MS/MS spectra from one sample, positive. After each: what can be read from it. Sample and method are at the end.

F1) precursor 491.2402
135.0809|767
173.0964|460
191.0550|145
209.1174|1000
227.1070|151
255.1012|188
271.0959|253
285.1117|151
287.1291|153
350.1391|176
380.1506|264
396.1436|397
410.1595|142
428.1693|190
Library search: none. Formula: undetermined. It comes off at 6.2 min.

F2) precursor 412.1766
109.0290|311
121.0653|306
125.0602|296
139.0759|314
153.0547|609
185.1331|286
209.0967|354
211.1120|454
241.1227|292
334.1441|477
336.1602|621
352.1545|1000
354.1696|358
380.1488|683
Reads as metal adduct ion. It comes off at 6.1 min.

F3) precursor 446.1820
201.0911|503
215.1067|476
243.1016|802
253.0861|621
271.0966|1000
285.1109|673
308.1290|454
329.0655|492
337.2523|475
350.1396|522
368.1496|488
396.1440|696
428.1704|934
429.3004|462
Ion formula probably C23H28NO8+. It comes off at 6.2 min.
Peak assignments: 428.1704 C23H26NO7+; 396.1440 C22H22NO6+; 368.1496 C21H22NO5+; 350.1396 C21H20NO4+; 329.0655 C17H13O7+; 308.1290 C19H18NO3+; 271.0966 C16H15O4+; 253.0861 C16H13O3+; 243.1016 C15H15O3+; 215.1067 C14H15O2+; 201.0911 C13H13O2+

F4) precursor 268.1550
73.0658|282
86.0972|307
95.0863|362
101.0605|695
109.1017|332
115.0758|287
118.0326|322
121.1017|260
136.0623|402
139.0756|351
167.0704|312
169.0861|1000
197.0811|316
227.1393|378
Ion formula probably C14H22NO4+. A better scan would help confirm this. It comes off at 6.1 min.
Peak assignments: 197.0811 C10H13O4+; 169.0861 C9H13O3+; 167.0704 C9H11O3+; 139.0756 C8H11O2+; 121.1017 C9H13+; 115.0758 C6H11O2+; 109.1017 C8H13+; 101.0605 C5H9O2+; 95.0863 C7H11+; 86.0972 C5H12N+; 73.0658 C4H9O+

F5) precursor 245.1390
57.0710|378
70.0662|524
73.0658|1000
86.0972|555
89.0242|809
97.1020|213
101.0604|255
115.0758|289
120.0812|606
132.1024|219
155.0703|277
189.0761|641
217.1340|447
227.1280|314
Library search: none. Formula: undetermined. Neutral losses: C4H8 to 189.0761. Fragments with one fitting formula: 120.0812 C8H10N+, 101.0604 C5H9O2+, 97.1020 C7H13+, 89.0242 C3H5O3+, 86.0972 C5H12N+, 73.0658 C4H9O+, 70.0662 C4H8N+, 57.0710 C4H9+. Commonly read as 120.0812 (phenylalanine immonium), 86.0972 (leucine or isoleucine immonium), 70.0662 (proline immonium), though other structures fit. It comes off at 6.2 min.

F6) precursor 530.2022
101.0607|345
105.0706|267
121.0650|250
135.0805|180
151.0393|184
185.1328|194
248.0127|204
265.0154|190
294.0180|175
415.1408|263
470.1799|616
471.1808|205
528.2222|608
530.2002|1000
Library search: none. Formula: undetermined. Fragments with one fitting formula: 105.0706 C8H9+, 101.0607 C5H9O2+. It comes off at 6.2 min.

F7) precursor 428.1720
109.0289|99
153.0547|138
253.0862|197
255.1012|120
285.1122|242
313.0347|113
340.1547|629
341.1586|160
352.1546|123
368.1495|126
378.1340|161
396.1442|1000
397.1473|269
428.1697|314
Reads as metal adduct ion. It comes off at 6.2 min.

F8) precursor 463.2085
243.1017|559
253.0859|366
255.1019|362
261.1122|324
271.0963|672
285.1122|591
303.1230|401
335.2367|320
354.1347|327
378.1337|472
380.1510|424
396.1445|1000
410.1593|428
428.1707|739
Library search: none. Tentative formulas, best first: C23H31N2O8+ (91% of fragment height). It comes off at 6.2 min.

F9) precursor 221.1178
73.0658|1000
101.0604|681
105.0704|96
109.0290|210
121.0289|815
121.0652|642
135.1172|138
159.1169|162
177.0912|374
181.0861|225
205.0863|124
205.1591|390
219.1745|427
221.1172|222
Ion formula probably C13H17O3+. The call may need more than this one scan. It comes off at 6.2 min.
Peak assignments: 221.1172 C13H17O3+ (precursor); 205.0863 C12H13O3+; 181.0861 C10H13O3+; 177.0912 C11H13O2+; 159.1169 C12H15+; 135.1172 C10H15+; 121.0652 C8H9O+; 121.0289 C7H5O2+; 109.0290 C6H5O2+; 105.0704 C8H9+; 101.0604 C5H9O2+; 73.0658 C4H9O+

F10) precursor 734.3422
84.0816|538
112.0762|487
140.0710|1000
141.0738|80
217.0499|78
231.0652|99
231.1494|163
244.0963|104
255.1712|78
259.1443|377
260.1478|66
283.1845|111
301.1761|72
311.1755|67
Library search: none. Formula: undetermined. Fragments with one fitting formula: 84.0816 C5H10N+. Commonly read as 84.0816 (lysine or pipecolate immonium), though other structures fit. It comes off at 6.2 min.

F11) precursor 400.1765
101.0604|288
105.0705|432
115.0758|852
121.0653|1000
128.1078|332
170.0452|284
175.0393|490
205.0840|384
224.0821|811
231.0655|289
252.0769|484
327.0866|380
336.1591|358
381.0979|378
Reads as metal adduct ion. It comes off at 6.2 min.

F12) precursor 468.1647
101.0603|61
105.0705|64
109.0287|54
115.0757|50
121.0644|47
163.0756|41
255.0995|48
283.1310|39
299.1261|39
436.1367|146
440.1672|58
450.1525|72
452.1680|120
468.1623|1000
Ion formula probably C23H27NNaO8+. This ion alone may not settle the call. It comes off at 6.2 min.
Peak assignments: 468.1623 C23H27NNaO8+ (precursor); 450.1525 C23H25NNaO7+; 440.1672 C22H27NNaO7+; 436.1367 C22H23NNaO7+; 299.1261 C16H20NaO4+; 283.1310 C16H20NaO3+; 255.0995 C14H16NaO3+; 163.0756 C10H11O2+; 121.0644 C8H9O+; 115.0757 C6H11O2+; 109.0287 C6H5O2+; 105.0705 C8H9+; 101.0603 C5H9O2+

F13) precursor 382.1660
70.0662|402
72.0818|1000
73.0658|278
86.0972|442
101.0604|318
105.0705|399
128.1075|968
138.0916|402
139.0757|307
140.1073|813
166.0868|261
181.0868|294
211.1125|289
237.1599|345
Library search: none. Tentative formulas, best first: C22H24NO5+ (95% of fragment height); C19H28NO5S+ (95% of fragment height). Top candidate: [M+H]+ of C22H23NO5. If C22H24NO5+: fragments: 211.1125 C15H15O+, 181.0868 C10H13O3+, 166.0868 C9H12NO2+, 140.1073 C8H14NO+, 139.0757 C8H11O2+, 138.0916 C8H12NO+, 128.1075 C7H14NO+, 105.0705 C8H9+, 101.0604 C5H9O2+, 86.0972 C5H12N+, 73.0658 C4H9O+, 72.0818 C4H10N+, 70.0662 C4H8N+. It comes off at 6.2 min.

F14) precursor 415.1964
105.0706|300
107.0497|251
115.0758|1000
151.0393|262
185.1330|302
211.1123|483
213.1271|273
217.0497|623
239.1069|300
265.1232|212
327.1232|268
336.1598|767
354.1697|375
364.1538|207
Probably not a sample metabolite as such: calcium adduct ion, CaC18H35N2O4S+. It comes off at 6.2 min.

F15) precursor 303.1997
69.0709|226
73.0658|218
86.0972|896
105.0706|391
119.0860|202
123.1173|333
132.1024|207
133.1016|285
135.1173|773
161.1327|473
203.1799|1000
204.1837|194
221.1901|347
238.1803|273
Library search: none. Formula: undetermined. Fragments with one fitting formula: 123.1173 C9H15+, 86.0972 C5H12N+, 73.0658 C4H9O+, 69.0709 C5H9+. Commonly read as 86.0972 (leucine or isoleucine immonium), though other structures fit. It comes off at 6.2 min.

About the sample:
Organism: Fusarium fujikuroi
Acquired on: Q Exactive
Run details: treatment: unconditioned medium control; medium: low-nitrogen ICI medium (6 mM NH4NO3); material: culture extract
Data set: Fusarium
